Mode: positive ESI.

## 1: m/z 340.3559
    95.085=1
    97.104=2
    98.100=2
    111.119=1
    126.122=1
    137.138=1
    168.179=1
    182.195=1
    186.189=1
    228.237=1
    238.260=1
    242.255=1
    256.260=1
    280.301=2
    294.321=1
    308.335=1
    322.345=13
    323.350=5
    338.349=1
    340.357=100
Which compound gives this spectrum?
Ion formula C22H46NO+; adduct and structure open. This scan alone may not settle the call. Observed at 9.5 min.

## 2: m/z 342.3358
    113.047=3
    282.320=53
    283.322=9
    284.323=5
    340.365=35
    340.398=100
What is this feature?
Best ion formula, uncertain: C21H44NO2+. Some main peaks are unassigned, so the spectrum may be mixed. Observed at 9.0 min.

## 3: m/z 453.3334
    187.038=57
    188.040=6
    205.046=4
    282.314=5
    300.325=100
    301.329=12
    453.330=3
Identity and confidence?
Best ion formula, uncertain: C28H46NaO3+. This ion alone may not settle the call. Some main peaks are unassigned, so the spectrum may be mixed. Observed at 9.2 min.

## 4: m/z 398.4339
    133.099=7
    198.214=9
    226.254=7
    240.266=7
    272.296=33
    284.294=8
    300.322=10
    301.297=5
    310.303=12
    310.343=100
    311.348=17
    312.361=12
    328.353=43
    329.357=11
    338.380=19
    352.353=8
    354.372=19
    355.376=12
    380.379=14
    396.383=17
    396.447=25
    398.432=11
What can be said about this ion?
Best ion formula, uncertain: C26H56NO+. This scan alone may not settle the call. Some main peaks are unassigned, so the spectrum may be mixed. Observed at 9.3 min.

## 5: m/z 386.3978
    267.273=3
    282.315=79 "C19H40N+"
    283.320=10
    284.331=99 "C19H42N+"
    285.334=14
    300.326=100 "C19H42NO+ loss of C5H10O"
    301.332=17
    338.375=3
    368.388=21 "C24H50NO+ loss of H2O"
    369.391=6
    386.394=4
What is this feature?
Ion C24H52NO2+, likely [M+H]+ of C24H51NO2; structure open. (p = 0.72). Observed at 9.3 min.

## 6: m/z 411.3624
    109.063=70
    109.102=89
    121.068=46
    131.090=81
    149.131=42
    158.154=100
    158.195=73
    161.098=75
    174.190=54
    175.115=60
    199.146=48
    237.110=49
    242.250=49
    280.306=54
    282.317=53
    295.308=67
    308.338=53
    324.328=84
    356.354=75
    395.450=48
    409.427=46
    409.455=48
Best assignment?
Ion formula C29H47O+; adduct and structure open. This scan alone may not settle the call. Observed at 9.6 min.

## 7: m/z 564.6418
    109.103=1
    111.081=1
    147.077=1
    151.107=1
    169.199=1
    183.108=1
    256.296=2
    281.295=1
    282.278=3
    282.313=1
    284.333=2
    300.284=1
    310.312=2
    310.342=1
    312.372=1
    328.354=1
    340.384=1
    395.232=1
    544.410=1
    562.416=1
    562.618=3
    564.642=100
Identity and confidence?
Ion formula C39H82N+; adduct and structure open. This scan alone may not settle the call. Observed at 9.2 min.

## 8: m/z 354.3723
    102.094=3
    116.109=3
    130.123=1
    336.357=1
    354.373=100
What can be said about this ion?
Best ion formula, uncertain: C23H48NO+. This scan alone may not settle the call. Observed at 9.1 min.

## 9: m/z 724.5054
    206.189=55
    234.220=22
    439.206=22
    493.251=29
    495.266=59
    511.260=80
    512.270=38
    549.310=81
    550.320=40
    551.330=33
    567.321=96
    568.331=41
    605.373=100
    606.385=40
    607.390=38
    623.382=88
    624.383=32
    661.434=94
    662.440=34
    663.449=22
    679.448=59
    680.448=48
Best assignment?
Precursor loses C2H7N to 679.448. Observed at 9.2 min.

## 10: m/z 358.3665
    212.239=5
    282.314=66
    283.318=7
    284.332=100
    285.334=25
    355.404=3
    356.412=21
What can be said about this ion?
Ranked ion formulas (unconfirmed): C22H48NO2+ (score 0.50, explains 45%). Observed at 9.1 min.

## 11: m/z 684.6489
    252.270=13 "C17H34N+"
    254.287=3
    264.268=50 "C18H34N+"
    265.255=23
    266.259=4
    270.279=8 "C17H36NO+"
    282.279=100 "C18H36NO+"
    283.283=16
    300.289=47 "C18H38NO2+"
    301.293=10
    318.301=6 "C18H40NO3+"
    384.385=4 "C24H50NO2+"
    648.628=12 "C42H82NO3+ loss of 2 H2O"
    649.634=5
    666.640=40 "C42H84NO4+ loss of H2O"
    667.642=15
    668.645=5
    684.651=5 "C42H86NO5+ precursor"
Annotation?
Tentatively the lipid Cer 42:0;O4 (C42H85NO5, [M+H]+). (p = 0.53). Observed at 9.2 min.

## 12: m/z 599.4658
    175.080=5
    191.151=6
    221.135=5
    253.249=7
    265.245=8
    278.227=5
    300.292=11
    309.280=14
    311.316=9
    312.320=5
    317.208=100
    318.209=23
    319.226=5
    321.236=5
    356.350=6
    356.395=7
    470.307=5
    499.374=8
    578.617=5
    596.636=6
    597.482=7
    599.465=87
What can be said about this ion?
Best ion formula, uncertain: C38H63O5+. This scan alone may not settle the call. Observed at 9.4 min.

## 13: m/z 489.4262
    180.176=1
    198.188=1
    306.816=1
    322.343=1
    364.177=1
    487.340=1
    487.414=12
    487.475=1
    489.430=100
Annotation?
Best ion formula, uncertain: C30H58NaO3+. This ion alone may not settle the call. Observed at 9.4 min.

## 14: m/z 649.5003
    207.097=7
    263.126=11 "C13H20NaO4+"
    313.274=5 "C19H37O3+"
    335.150=3
    519.366=100 "C29H52NaO6+"
    520.369=32
    521.374=5
    631.490=5 "C37H68NaO6+ loss of H2O"
    649.501=5 "C37H70NaO7+ precursor"
Identity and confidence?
Best ion formula, uncertain: C37H70NaO7+. This scan alone may not settle the call. (p = 0.76). Observed at 9.4 min.

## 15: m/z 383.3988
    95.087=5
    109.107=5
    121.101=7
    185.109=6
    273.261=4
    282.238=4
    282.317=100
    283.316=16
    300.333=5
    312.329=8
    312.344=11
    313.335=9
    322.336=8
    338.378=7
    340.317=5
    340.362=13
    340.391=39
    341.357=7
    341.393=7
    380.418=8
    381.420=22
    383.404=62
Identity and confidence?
Ion formula C24H51N2O+; adduct and structure open. This scan alone may not settle the call. Observed at 9.5 min.

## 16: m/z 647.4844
    139.037=7 "C5H8NaO3+"
    198.049=13
    209.115=7 "C10H18NaO3+"
    211.060=16 "C10H11O5+"
    223.129=11
    247.131=15 "C13H20NaO3+"
    279.228=6
    303.157=15 "C16H24NaO4+"
    313.274=14 "C19H37O3+"
    317.206=11
    335.215=13
    335.250=9
    391.243=13
    407.276=16 "C22H40NaO5+"
    463.338=9 "C26H48NaO5+"
    507.369=6
    518.396=18
    559.396=100 "C32H56NaO6+ loss of C5H12O"
    560.397=35
    561.405=6
    629.479=12 "C37H66NaO6+ loss of H2O"
    647.485=15 "C37H68NaO7+ precursor"
Identity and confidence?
Best ion formula, uncertain: C37H68NaO7+. Observed at 9.1 min.

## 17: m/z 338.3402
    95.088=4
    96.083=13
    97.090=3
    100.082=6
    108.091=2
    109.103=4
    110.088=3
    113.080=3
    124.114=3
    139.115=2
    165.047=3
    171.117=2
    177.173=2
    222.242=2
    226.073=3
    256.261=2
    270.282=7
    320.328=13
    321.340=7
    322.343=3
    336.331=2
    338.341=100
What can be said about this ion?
Ion formula C22H44NO+; adduct and structure open. This scan alone may not settle the call. Observed at 9.1 min.

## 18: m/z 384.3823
    100.110=6
    114.133=6
    128.144=7 "C8H18N+"
    142.162=13
    156.176=13 "C10H22N+"
    170.191=7 "C11H24N+"
    184.206=28 "C12H26N+"
    185.208=9
    198.225=22
    212.235=6
    240.270=18 "C16H34N+"
    254.248=7 "C16H32NO+"
    282.280=7 "C18H36NO+"
    296.245=6
    296.294=100 "C19H38NO+ loss of C5H12O"
    297.299=34
    298.311=17 "C19H40NO+ loss of C5H10O"
    314.306=13 "C19H40NO2+ loss of C5H10"
    338.375=7
    352.354=7
    382.440=74
    384.384=25 "C24H50NO2+ precursor"
What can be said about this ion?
Ion C24H50NO2+, likely [M+H]+ of C24H49NO2; structure open. This scan alone may not settle the call. (p = 0.81). Observed at 9.0 min.

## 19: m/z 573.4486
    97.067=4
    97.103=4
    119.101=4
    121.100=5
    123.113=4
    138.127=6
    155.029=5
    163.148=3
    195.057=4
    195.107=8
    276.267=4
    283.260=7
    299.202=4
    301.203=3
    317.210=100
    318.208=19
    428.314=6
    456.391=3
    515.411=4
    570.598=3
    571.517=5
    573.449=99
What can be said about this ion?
Best ion formula, uncertain: C36H61O5+. Observed at 9.4 min.

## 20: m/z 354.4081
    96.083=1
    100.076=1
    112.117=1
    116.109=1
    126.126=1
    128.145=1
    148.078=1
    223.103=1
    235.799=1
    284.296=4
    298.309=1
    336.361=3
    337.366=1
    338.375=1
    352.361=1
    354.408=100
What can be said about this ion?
Best ion formula, uncertain: C24H52N+. This scan alone may not settle the call. Observed at 9.4 min.

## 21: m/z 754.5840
    259.241=17 "C19H31+"
    263.241=6
    276.267=100
    277.270=16
    280.263=52 "C18H34NO+"
    281.267=11
    294.276=14
    336.290=5 "C21H38NO2+"
    346.307=9
    376.321=22 "C24H42NO2+"
    377.320=6 "C28H41+"
    394.332=11 "C24H44NO3+"
    510.503=9 "C36H64N+"
    511.506=5
    526.498=10 "C36H64NO+"
    538.497=26
    539.504=8 "C34H67O4+"
    556.508=18 "C37H66NO2+"
    557.511=7
    558.521=5
    574.517=6
    575.520=4 "C41H67O+"
Annotation?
Ion formula C43H80NO9+; adduct and structure open. (p = 0.99). Observed at 9.1 min.

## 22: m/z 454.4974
    109.104=3
    282.315=9 "C19H40N+"
    300.326=100 "C19H42NO+"
    301.329=25
    452.518=15
Identity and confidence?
Best ion formula, uncertain: C30H64NO+. (p = 0.81). Observed at 9.2 min.

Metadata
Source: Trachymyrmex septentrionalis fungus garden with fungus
Instrument: maXis
Sample metadata: strain: JKS1884; material: fungus garden; extract: dichloromethane-methanol 2:1; method: C18 reverse phase, ESI positive, maXis Q-TOF
Title: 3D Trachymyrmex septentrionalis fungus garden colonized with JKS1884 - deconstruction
